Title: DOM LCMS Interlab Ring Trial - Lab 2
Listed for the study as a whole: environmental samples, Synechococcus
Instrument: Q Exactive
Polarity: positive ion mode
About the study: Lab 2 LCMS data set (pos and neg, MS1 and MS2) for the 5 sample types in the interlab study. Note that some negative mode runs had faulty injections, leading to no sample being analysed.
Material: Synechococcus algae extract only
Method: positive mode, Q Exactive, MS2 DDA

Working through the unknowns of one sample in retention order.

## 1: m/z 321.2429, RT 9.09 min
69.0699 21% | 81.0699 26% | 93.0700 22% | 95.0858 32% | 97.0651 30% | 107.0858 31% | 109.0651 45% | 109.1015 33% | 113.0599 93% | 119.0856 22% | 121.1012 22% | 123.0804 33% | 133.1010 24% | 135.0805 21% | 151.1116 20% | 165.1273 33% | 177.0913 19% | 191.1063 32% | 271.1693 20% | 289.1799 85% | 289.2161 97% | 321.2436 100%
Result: Likely formula C20H32O3 ([M+H]+, ion C20H33O3+). (p = 0.80).
Annotated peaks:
69.0699 C5H9+
81.0699 C6H9+
93.0700 C7H9+
95.0858 C7H11+
97.0651 C6H9O+
107.0858 C8H11+
109.0651 C7H9O+
109.1015 C8H13+
113.0599 C6H9O2+
119.0856 C9H11+
133.1010 C10H13+ loss of C10H20O3
135.0805 C9H11O+ loss of C11H22O2
151.1116 C10H15O+ loss of C10H18O2
165.1273 C11H17O+ loss of C9H16O2
177.0913 C11H13O2+ loss of C9H20O
191.1063 C12H15O2+ loss of C8H18O
289.2161 C19H29O2+ loss of CH4O
321.2436 precursor

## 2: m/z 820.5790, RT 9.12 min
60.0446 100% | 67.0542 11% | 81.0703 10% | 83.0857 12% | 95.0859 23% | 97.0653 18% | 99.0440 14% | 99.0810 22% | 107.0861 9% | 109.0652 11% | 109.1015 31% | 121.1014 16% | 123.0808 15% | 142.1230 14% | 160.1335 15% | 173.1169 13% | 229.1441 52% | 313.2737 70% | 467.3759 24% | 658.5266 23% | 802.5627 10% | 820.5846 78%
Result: Losses from the precursor: C6H10O5 to 658.5266. Fragments with one fitting formula: 160.1335 C8H18NO2+, 142.1230 C8H16NO+, 109.1015 C8H13+, 109.0652 C7H9O+, 107.0861 C8H11+, 99.0810 C6H11O+, 99.0440 C5H7O2+, 97.0653 C6H9O+, 95.0859 C7H11+, 83.0857 C6H11+, 81.0703 C6H9+, 67.0542 C5H7+, 60.0446 C2H6NO+. No confident formula. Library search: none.

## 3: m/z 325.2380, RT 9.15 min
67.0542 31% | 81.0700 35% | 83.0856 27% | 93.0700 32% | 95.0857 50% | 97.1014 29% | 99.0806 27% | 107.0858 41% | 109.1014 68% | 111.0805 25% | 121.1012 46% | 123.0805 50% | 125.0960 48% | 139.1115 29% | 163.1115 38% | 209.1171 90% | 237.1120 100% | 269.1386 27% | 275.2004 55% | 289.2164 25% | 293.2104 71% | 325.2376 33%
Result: Likely formula C19H32O4 ([M+H]+, ion C19H33O4+). (p = 0.77).
Annotated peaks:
67.0542 C5H7+
81.0700 C6H9+
83.0856 C6H11+
93.0700 C7H9+
95.0857 C7H11+
97.1014 C7H13+
99.0806 C6H11O+
107.0858 C8H11+
109.1014 C8H13+
111.0805 C7H11O+
139.1115 C9H15O+ loss of C10H18O3
163.1115 C11H15O+ loss of C8H18O3
209.1171 C12H17O3+ loss of C7H16O
275.2004 C18H27O2+ loss of CH6O2
289.2164 C19H29O2+ loss of 2 H2O
293.2104 C18H29O3+ loss of CH4O
325.2376 precursor

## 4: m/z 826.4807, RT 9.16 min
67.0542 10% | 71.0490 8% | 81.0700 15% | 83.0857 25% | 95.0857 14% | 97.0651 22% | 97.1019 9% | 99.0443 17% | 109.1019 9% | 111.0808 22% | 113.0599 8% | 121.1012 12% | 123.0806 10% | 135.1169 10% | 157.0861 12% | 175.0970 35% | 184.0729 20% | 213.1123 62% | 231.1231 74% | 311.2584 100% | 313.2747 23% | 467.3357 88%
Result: Fragments with one fitting formula: 157.0861 C8H13O3+, 135.1169 C10H15+, 113.0599 C6H9O2+, 111.0808 C7H11O+, 109.1019 C8H13+, 99.0443 C5H7O2+, 97.1019 C7H13+, 97.0651 C6H9O+, 95.0857 C7H11+, 83.0857 C6H11+, 81.0700 C6H9+, 71.0490 C4H7O+, 67.0542 C5H7+. No confident formula. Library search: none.

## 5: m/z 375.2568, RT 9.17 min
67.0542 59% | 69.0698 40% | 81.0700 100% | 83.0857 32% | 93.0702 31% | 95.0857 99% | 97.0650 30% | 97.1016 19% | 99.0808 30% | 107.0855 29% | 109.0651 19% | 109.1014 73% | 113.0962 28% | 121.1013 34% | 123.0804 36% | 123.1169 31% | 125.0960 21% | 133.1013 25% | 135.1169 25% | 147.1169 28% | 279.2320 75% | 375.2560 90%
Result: Formula candidates: C20H39O4S+ (100% of fragment height). If right, neutral C20H38O4S, [M+H]+. If C20H39O4S+: assigned ions: 279.2320 C18H31O2+, 147.1169 C11H15+, 135.1169 C10H15+, 133.1013 C10H13+, 123.1169 C9H15+, 113.0962 C7H13O+, 109.1014 C8H13+, 109.0651 C7H9O+, 107.0855 C8H11+, 99.0808 C6H11O+, 97.1016 C7H13+, 97.0650 C6H9O+, 95.0857 C7H11+, 93.0702 C7H9+, 83.0857 C6H11+, 81.0700 C6H9+, 69.0698 C5H9+, 67.0542 C5H7+. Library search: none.

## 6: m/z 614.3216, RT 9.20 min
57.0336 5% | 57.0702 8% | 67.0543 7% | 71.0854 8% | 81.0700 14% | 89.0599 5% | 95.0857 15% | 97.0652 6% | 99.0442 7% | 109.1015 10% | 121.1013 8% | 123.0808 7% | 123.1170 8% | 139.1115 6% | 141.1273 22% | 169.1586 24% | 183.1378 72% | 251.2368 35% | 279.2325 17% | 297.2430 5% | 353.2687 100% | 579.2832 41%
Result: Likely formula C27H48O12S ([M+NH4]+, ion C27H52NO12S+). This scan alone may not settle the call. (p = 0.73).
Annotated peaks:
57.0336 C3H5O+
57.0702 C4H9+
67.0543 C5H7+
71.0854 C5H11+
81.0700 C6H9+
89.0599 C4H9O2+
95.0857 C7H11+
97.0652 C6H9O+
99.0442 C5H7O2+
109.1015 C8H13+
123.1170 C9H15+
139.1115 C9H15O+
141.1273 C9H17O+
169.1586 C11H21O+
183.1378 C11H19O2+
251.2368 C17H31O+
279.2325 C18H31O2+
297.2430 C18H33O3+
353.2687 C21H37O4+
579.2832 C27H47O11S+ loss of H2O + NH3

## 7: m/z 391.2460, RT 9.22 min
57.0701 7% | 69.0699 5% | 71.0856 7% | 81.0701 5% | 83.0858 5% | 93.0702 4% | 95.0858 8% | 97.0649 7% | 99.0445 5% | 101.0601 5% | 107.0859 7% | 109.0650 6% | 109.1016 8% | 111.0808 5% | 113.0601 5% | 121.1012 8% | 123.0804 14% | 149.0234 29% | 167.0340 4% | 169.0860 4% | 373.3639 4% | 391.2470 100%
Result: Likely formula C21H36O5 ([M+Na]+, ion C21H36NaO5+). This ion alone may not settle the call. (p = 0.78).
Annotated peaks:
57.0701 C4H9+
69.0699 C5H9+
71.0856 C5H11+
81.0701 C6H9+
83.0858 C6H11+
93.0702 C7H9+
95.0858 C7H11+
97.0649 C6H9O+
99.0445 C5H7O2+
101.0601 C5H9O2+
107.0859 C8H11+
109.0650 C7H9O+
109.1016 C8H13+
111.0808 C7H11O+
113.0601 C6H9O2+
149.0234 C8H5O3+
167.0340 C8H7O4+
169.0860 C9H13O3+
391.2470 precursor

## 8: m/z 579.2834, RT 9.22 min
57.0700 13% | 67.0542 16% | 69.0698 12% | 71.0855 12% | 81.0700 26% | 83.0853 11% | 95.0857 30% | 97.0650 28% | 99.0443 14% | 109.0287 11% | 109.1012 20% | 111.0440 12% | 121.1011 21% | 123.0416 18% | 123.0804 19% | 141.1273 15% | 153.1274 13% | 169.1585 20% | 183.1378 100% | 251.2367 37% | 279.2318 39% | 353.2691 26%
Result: Fragments with one fitting formula: 153.1274 C10H17O+, 141.1273 C9H17O+, 111.0440 C6H7O2+, 109.1012 C8H13+, 109.0287 C6H5O2+, 99.0443 C5H7O2+, 97.0650 C6H9O+, 95.0857 C7H11+, 83.0853 C6H11+, 81.0700 C6H9+, 71.0855 C5H11+, 69.0698 C5H9+, 67.0542 C5H7+, 57.0700 C4H9+. Formula candidates: C27H47O11S+ (95% of fragment height). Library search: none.

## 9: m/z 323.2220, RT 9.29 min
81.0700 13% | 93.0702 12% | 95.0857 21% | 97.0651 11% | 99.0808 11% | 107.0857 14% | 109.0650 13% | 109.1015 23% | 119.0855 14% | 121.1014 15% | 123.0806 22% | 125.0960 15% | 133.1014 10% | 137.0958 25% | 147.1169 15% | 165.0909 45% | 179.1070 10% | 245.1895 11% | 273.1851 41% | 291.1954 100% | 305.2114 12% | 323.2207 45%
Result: Composition C19H31O4+; not identified further. This scan alone may not settle the call. (p = 0.95).
Annotated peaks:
81.0700 C6H9+
93.0702 C7H9+
95.0857 C7H11+
97.0651 C6H9O+
99.0808 C6H11O+
107.0857 C8H11+
109.0650 C7H9O+
109.1015 C8H13+
119.0855 C9H11+
133.1014 C10H13+ loss of C9H18O4
147.1169 C11H15+ loss of C8H16O4
165.0909 C10H13O2+ loss of C9H18O2
179.1070 C11H15O2+ loss of C8H16O2
245.1895 C17H25O+ loss of C2H6O3
273.1851 C18H25O2+ loss of CH6O2
291.1954 C18H27O3+ loss of CH4O
305.2114 C19H29O3+ loss of H2O
323.2207 precursor

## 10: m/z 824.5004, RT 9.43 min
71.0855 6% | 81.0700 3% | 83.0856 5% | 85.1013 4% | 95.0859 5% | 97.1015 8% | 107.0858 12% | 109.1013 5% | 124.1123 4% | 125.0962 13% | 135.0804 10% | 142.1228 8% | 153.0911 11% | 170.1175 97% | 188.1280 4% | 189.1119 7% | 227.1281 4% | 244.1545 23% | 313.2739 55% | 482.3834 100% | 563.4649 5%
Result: Likely formula C40H73NO16 ([M+H]+, ion C40H74NO16+). (p = 0.84).
Annotated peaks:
71.0855 C5H11+
83.0856 C6H11+
85.1013 C6H13+
95.0859 C7H11+
97.1015 C7H13+
107.0858 C8H11+
109.1013 C8H13+
124.1123 C8H14N+
135.0804 C9H11O+
142.1228 C8H16NO+
153.0911 C9H13O2+
170.1175 C9H16NO2+
189.1119 C9H17O4+
244.1545 C12H22NO4+
313.2739 C19H37O3+
482.3834 C28H52NO5+

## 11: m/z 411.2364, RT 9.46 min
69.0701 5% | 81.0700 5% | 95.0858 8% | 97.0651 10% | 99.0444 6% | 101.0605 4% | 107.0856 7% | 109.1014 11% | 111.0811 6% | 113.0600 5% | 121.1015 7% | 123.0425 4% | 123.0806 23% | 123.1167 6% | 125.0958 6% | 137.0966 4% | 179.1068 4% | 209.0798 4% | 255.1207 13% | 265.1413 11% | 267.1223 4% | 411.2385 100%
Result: Fragments with one fitting formula: 123.1167 C9H15+, 113.0600 C6H9O2+, 111.0811 C7H11O+, 109.1014 C8H13+, 107.0856 C8H11+, 101.0605 C5H9O2+, 99.0444 C5H7O2+, 97.0651 C6H9O+, 95.0858 C7H11+, 81.0700 C6H9+, 69.0701 C5H9+. Formula candidates: C20H36NaO7+ (88% of fragment height). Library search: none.

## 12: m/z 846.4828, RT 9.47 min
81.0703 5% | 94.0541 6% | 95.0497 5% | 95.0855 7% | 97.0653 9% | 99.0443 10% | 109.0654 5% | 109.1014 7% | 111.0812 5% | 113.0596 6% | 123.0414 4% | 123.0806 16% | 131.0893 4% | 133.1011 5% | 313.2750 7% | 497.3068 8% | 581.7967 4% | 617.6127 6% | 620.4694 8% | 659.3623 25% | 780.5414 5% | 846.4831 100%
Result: Likely formula C40H73NO16 ([M+Na]+, ion C40H73NNaO16+). This ion alone may not settle the call. (p = 0.78).
Annotated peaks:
81.0703 C6H9+
95.0497 C6H7O+
95.0855 C7H11+
97.0653 C6H9O+
99.0443 C5H7O2+
109.0654 C7H9O+
109.1014 C8H13+
111.0812 C7H11O+
113.0596 C6H9O2+
123.0414 C5H8NaO2+
133.1011 C10H13+
313.2750 C19H37O3+
846.4831 precursor

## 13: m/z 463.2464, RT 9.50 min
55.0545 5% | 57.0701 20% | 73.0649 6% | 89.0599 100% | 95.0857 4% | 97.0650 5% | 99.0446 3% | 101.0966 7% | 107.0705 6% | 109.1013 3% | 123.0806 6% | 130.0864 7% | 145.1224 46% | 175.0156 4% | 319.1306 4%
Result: Likely formula C22H39O8P ([M+H]+, ion C22H40O8P+). (p = 0.87).
Annotated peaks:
55.0545 C4H7+
57.0701 C4H9+
73.0649 C4H9O+
89.0599 C4H9O2+
97.0650 C6H9O+
101.0966 C6H13O+
107.0705 C4H11O3+
145.1224 C8H17O2+
175.0156 C6H8O4P+
Structure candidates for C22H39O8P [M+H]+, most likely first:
21% CCCCOCCOCCOP(=O)(OCCOCCOCCCC)Oc1ccccc1 (in silico)
79% other

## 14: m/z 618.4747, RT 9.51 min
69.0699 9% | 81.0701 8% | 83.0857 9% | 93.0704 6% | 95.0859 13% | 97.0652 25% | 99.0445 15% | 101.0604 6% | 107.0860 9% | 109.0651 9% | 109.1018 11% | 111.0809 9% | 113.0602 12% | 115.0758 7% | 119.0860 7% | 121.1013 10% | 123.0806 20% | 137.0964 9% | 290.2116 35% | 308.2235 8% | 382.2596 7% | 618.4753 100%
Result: Tentative composition C37H64NO6+. (p = 0.57).
Annotated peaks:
69.0699 C5H9+
81.0701 C6H9+
83.0857 C6H11+
93.0704 C7H9+
95.0859 C7H11+
97.0652 C6H9O+
99.0445 C5H7O2+
101.0604 C5H9O2+
107.0860 C8H11+
109.0651 C7H9O+
109.1018 C8H13+
111.0809 C7H11O+
113.0602 C6H9O2+
115.0758 C6H11O2+
119.0860 C9H11+
290.2116 C18H28NO2+
308.2235 C18H30NO3+
382.2596 C21H36NO5+
618.4753 precursor

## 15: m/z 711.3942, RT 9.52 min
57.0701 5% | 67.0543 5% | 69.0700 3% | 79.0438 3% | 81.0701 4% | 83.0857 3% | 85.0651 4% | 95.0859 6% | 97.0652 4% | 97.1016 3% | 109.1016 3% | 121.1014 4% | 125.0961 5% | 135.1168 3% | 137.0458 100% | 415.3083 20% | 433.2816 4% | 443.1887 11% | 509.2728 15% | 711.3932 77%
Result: Fragments with one fitting formula: 137.0458 C5H5N4O+, 95.0859 C7H11+. No confident formula. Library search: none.
